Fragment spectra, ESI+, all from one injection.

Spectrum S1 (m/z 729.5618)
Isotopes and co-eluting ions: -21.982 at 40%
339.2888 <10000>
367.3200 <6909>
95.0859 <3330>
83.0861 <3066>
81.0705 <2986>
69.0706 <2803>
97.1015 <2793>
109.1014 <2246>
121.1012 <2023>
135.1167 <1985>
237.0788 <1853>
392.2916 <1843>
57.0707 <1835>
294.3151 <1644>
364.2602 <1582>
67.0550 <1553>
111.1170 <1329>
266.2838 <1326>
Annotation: By mass alone: 135.1167 C10H15+, 121.1012 C9H13+, 111.1170 C8H15+, 109.1014 C8H13+, 97.1015 C7H13+, 95.0859 C7H11+, 83.0861 C6H11+, 81.0705 C6H9+, 69.0706 C5H9+, 67.0550 C5H7+. No confident formula. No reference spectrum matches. RT 18.8 min. Collision energy 30.

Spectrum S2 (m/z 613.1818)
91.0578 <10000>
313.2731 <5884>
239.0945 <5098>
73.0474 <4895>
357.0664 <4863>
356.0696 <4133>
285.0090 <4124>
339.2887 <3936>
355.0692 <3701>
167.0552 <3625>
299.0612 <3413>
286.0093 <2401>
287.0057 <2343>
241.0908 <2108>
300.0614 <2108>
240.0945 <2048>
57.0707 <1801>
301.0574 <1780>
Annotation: No confident formula. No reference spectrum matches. The spectrum may be mixed. RT 18.9 min. Collision energy 30.

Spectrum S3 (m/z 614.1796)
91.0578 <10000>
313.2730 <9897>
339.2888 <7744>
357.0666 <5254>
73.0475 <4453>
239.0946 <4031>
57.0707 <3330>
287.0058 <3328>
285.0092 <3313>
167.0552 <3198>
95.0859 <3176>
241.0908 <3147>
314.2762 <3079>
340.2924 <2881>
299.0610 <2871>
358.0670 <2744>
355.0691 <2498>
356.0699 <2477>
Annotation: By mass alone: 95.0859 C7H11+. No confident formula. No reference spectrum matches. The spectrum may be mixed. RT 18.9 min. Collision energy 30.

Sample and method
Sample origin: Cricetulus griseus
Mass spectrometer: Thermo Q Exactive Orbitrap
Sample: extract: acidified chloroform/methanol (1:2); material: Golgi membrane from CHO cells; chromatography: Reversed phase; ACQUITY BEH C8 column (2.1 × 100 mm, 1.7 µm); Golgi membrane sample
Title: Analysis of short chain phosphatidylcholine (PC) on the Golgi membrane
